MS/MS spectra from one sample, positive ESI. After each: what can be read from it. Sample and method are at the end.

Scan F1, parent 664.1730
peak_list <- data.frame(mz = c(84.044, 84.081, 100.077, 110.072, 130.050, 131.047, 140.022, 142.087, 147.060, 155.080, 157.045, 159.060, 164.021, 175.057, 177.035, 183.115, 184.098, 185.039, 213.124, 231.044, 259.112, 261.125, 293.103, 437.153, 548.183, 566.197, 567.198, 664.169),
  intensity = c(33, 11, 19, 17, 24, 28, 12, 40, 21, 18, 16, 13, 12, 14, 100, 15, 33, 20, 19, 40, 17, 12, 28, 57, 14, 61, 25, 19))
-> Precursor loses H3PO4 to 566.197. By mass alone: 110.072 C5H8N3+, 84.081 C5H10N+. Retention 2.3 min.

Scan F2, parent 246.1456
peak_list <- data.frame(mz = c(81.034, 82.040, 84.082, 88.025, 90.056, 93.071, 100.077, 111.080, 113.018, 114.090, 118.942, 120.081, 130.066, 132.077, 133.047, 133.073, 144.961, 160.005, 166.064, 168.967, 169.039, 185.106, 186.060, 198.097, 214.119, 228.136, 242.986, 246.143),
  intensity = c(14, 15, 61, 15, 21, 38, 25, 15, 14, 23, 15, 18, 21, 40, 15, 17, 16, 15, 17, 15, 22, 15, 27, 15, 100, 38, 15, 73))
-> Precursor loses H2O to 228.136. By mass alone: 120.081 C8H10N+, 100.077 C5H10NO+, 93.071 C7H9+, 90.056 C3H8NO2+, 84.082 C5H10N+. Retention 2.3 min.

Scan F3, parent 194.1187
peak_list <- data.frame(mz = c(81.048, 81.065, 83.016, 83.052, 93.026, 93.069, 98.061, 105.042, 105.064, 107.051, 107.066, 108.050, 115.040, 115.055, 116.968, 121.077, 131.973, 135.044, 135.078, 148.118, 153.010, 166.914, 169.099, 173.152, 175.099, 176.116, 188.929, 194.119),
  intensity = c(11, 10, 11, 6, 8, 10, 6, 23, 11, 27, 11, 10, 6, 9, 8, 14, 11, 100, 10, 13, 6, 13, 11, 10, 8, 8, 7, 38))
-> Composition C11H16NO2+; not identified further. Retention 2.3 min.

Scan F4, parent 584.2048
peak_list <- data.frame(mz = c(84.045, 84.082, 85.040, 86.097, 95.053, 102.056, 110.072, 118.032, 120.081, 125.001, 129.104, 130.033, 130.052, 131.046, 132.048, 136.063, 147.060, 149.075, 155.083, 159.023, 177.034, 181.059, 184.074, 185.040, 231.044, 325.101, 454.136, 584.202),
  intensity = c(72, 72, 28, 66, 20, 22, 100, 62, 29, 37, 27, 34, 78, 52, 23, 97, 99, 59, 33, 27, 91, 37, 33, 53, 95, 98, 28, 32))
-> By mass alone: 130.052 C5H8NO3+, 129.104 C6H13N2O+, 102.056 C4H8NO2+, 86.097 C5H12N+, 85.040 C3H5N2O+, 84.082 C5H10N+. Ranked ion formulas (unconfirmed): C27H35N3NaO8S+ (score 0.09, explains 100%). Retention 2.4 min.

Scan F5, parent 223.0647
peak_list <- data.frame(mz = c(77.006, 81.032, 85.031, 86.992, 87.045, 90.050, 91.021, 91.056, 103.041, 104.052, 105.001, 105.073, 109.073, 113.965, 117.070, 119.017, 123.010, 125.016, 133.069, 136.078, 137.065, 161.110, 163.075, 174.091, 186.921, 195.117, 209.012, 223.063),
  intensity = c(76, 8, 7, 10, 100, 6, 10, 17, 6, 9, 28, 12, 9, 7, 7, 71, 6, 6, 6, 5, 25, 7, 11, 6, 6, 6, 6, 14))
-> Ion formula probably C8H15O5S+. The call may need more than this one scan. Retention 2.4 min.
Structure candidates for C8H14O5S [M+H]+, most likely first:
  0.24 methyl 3-(3-methoxy-3-oxopropyl)sulfinylpropanoate, COC(=O)CCS(=O)CCC(=O)OC
  0.76 none of these
Assigned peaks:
  223.063 precursor
  137.065 C5H13O2S+ (loss of C3H2O3)
  133.069 C6H13OS+ (loss of C2H2O4)
  119.017 C4H7O2S+
  105.001 C3H5O2S+
  103.041 C4H7O3+
  91.021 C3H7OS+
  87.045 C4H7O2+
  77.006 C2H5OS+

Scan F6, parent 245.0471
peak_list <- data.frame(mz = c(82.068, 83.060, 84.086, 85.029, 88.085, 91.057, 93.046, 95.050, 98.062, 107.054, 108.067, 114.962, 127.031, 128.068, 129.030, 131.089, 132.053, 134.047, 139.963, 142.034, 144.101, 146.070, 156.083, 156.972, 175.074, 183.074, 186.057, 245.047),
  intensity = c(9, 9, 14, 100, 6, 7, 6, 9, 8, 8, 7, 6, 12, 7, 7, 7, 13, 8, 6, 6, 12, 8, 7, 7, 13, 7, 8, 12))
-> By mass alone: 108.067 C3H10NO3+, 98.062 C5H8NO+, 85.029 C4H5O2+. Retention 2.4 min.

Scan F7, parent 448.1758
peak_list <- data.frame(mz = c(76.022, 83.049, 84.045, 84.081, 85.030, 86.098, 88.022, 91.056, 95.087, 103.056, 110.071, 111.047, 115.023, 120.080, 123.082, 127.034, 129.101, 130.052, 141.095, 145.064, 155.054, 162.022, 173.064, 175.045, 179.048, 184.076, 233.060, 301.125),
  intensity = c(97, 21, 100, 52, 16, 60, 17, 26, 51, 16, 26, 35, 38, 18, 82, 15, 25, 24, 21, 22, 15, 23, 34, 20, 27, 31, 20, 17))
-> By mass alone: 130.052 C5H8NO3+, 95.087 C7H11+, 86.098 C5H12N+, 85.030 C4H5O2+, 84.081 C5H10N+, 84.045 C4H6NO+. Retention 2.4 min.

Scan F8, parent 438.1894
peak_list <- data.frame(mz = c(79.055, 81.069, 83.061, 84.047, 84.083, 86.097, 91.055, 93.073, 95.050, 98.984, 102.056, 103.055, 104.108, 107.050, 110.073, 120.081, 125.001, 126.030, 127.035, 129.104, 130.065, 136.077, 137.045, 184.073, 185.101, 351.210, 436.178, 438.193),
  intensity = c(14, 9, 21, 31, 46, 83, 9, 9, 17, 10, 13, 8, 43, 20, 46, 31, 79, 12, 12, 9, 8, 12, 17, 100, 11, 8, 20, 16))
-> Ion formula probably C18H33NO9P+. Retention 2.4 min.
Assigned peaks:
  438.193 precursor
  137.045 C4H9O5+
  136.077 C8H10NO+
  130.065 C9H8N+
  125.001 C2H6O4P+
  107.050 C7H7O+
  104.108 C5H14NO+
  103.055 C8H7+
  102.056 C4H8NO2+
  98.984 H4O4P+
  95.050 C6H7O+
  91.055 C7H7+
  86.097 C5H12N+
  79.055 C6H7+

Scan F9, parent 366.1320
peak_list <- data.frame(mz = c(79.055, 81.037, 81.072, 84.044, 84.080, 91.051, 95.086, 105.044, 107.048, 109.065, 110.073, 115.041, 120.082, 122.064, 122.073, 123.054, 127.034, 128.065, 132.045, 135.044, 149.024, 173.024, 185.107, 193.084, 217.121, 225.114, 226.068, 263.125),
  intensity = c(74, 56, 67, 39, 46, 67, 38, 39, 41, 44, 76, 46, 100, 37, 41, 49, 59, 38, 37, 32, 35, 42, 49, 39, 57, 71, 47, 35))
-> Ion formula probably C19H21NNaO5+. Retention 2.5 min.
Structure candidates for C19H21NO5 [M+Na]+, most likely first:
  0.40 CCCOC(=O)C1C2C=CC3(CN(c4ccc(OC)cc4)C(=O)C13)O2
  0.60 none of these
Assigned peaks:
  225.114 C12H17O4+
  193.084 C9H14NaO3+
  149.024 C8H5O3+
  135.044 C8H7O2+
  132.045 C8H6NO+
  122.073 C8H10O+•
  120.082 C8H10N+
  115.041 C6H6NNa+•
  109.065 C7H9O+
  107.048 C5H8NaO+
  95.086 C7H11+
  84.044 C4H6NO+
  81.072 C6H9+
  79.055 C6H7+

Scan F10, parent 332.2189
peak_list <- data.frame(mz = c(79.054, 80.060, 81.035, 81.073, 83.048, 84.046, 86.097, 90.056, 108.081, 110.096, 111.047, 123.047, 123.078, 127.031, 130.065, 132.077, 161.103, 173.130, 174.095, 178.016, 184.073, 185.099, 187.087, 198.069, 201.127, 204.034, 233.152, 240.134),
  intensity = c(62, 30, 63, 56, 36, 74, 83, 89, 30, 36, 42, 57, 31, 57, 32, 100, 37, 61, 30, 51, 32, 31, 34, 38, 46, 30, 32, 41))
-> By mass alone: 90.056 C3H8NO2+, 86.097 C5H12N+, 84.046 C4H6NO+, 81.035 C5H5O+. Ranked ion formulas (unconfirmed): C15H30N3O5+ (score 0.20, explains 69%). Retention 2.5 min.

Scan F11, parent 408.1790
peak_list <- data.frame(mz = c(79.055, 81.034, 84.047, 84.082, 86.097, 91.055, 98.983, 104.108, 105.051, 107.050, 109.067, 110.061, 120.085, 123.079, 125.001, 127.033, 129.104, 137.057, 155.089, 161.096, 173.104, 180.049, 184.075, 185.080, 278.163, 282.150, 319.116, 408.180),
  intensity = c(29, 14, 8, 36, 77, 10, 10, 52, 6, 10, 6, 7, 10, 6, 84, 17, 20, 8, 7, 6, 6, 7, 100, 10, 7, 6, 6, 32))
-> Ion formula probably C17H31NO8P+. Retention 2.5 min.
Assigned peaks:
  408.180 precursor
  282.150 C11H25NO5P+
  184.075 C5H15NO4P+
  125.001 C2H6O4P+
  110.061 C6H8NO+
  109.067 C7H9O+
  107.050 C7H7O+
  104.108 C5H14NO+
  91.055 C7H7+
  86.097 C5H12N+
  84.082 C5H10N+
  81.034 C5H5O+
  79.055 C6H7+

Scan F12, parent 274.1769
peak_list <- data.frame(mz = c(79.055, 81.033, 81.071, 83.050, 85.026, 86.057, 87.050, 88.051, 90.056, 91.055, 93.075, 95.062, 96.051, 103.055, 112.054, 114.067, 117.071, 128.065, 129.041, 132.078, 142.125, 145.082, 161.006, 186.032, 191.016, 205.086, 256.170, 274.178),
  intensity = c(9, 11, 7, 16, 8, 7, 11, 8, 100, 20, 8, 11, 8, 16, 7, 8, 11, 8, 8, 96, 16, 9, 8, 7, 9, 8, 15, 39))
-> Ion formula probably C12H24N3O4+. This scan alone may not settle the call. Retention 2.5 min.
Assigned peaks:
  274.178 precursor
  142.125 C8H16NO+
  132.078 C4H10N3O2+
  117.071 C9H9+
  114.067 C4H8N3O+
  103.055 C8H7+
  95.062 C5H7N2+
  91.055 C7H7+
  90.056 C3H8NO2+
  83.050 C5H7O+
  81.071 C6H9+
  81.033 C3H3N3+•
  79.055 C6H7+

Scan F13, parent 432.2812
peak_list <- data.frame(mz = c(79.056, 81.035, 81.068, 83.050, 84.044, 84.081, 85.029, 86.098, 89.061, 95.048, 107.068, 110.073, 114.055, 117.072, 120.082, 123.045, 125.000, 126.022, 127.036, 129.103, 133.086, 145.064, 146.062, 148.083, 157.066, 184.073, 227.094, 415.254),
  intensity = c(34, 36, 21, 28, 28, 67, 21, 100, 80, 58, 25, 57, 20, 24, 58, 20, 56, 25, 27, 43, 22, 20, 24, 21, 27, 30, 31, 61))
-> By mass alone: 120.082 C8H10N+, 117.072 C9H9+, 89.061 C4H9O2+, 86.098 C5H12N+, 85.029 C4H5O2+, 84.081 C5H10N+, 81.035 C5H5O+. Retention 2.5 min.

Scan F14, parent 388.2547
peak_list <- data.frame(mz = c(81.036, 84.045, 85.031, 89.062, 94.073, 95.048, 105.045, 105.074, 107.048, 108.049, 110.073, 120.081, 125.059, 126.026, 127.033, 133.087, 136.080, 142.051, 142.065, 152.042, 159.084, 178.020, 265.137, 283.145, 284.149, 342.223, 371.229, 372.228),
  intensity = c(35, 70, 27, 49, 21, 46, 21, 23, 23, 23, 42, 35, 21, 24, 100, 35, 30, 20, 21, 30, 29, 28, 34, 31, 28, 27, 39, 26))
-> Ion formula probably C16H38NO9+. This scan alone may not settle the call. Retention 2.5 min.

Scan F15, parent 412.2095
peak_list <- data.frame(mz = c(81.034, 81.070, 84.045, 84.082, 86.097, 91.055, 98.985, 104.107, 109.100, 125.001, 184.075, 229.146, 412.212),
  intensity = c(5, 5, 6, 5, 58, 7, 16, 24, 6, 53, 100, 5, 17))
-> Tentatively the lipid LPC 9:1;O (C17H34NO8P, [M+H]+). Retention 2.5 min.
Assigned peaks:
  412.212 precursor
  229.146 C12H21O4+
  184.075 C5H15NO4P+
  125.001 C2H6O4P+
  98.985 H4O4P+
  91.055 C7H7+
  86.097 C5H12N+
  84.082 C5H10N+
  84.045 C4H6NO+
  81.070 C6H9+
  81.034 C5H5O+

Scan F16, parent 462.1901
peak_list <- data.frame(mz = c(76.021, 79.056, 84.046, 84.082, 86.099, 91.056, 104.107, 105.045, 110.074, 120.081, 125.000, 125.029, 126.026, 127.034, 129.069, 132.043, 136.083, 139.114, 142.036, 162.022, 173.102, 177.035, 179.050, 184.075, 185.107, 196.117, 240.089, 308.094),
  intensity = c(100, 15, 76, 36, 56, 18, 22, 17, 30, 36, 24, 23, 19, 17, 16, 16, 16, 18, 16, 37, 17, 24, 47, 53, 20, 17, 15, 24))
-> By mass alone: 105.045 C6H5N2+, 104.107 C5H14NO+, 84.082 C5H10N+, 84.046 C4H6NO+. Retention 2.5 min.

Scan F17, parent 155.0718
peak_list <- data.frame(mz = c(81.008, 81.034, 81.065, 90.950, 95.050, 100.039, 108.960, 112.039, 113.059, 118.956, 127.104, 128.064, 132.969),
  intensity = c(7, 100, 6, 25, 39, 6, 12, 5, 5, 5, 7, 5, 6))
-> Ion formula probably C8H11O3+. This scan alone may not settle the call. Retention 2.5 min.
Structure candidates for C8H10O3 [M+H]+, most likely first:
  0.12 methyl 3-(furan-2-yl)propanoate, COC(=O)CCc1ccco1
  0.88 none of these
Assigned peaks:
  95.050 C6H7O+ (loss of C2H4O2)
  81.034 C5H5O+ (loss of C3H6O2)

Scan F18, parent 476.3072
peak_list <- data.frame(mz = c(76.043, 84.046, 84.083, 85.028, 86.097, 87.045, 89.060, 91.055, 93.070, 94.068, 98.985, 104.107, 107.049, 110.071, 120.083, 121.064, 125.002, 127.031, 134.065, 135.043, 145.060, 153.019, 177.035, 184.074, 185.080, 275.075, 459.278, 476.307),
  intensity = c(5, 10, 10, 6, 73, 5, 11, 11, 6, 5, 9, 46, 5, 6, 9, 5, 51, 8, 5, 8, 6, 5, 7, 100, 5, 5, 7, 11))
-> By mass alone: 104.107 C5H14NO+, 93.070 C7H9+, 91.055 C7H7+, 89.060 C4H9O2+, 87.045 C4H7O2+, 86.097 C5H12N+, 84.083 C5H10N+, 84.046 C4H6NO+. Retention 2.5 min.

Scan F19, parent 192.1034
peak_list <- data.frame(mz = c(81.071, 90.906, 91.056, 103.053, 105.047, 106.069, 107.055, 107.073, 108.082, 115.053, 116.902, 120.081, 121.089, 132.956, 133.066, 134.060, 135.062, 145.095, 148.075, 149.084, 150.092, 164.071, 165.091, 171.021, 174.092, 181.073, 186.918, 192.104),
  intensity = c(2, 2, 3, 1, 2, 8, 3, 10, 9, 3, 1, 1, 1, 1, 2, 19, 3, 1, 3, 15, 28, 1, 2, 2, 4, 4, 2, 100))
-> Composition C11H14NO2+; not identified further. This scan alone may not settle the call. Retention 2.5 min.
Assigned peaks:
  192.104 precursor
  174.092 C11H12NO+ (loss of H2O)
  165.091 C10H13O2+ (loss of HCN)
  164.071 C9H10NO2+ (loss of C2H4)
  150.092 C9H12NO+ (loss of C2H2O)
  149.084 C9H11NO+•
  134.060 C8H8NO+ (loss of C3H6O)
  133.066 C9H9O+ (loss of C2H5NO)
  108.082 C7H10N+ (loss of C4H4O2)
  107.073 C7H9N+•
  91.056 C7H7+
  81.071 C6H9+

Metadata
Species: Mus musculus
Acquired on: maXis
Study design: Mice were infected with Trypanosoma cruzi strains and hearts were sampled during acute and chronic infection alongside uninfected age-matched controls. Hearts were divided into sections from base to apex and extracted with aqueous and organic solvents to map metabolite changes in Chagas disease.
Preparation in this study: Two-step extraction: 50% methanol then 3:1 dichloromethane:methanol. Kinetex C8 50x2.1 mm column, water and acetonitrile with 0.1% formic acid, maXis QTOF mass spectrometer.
Material: heart tissue
Health: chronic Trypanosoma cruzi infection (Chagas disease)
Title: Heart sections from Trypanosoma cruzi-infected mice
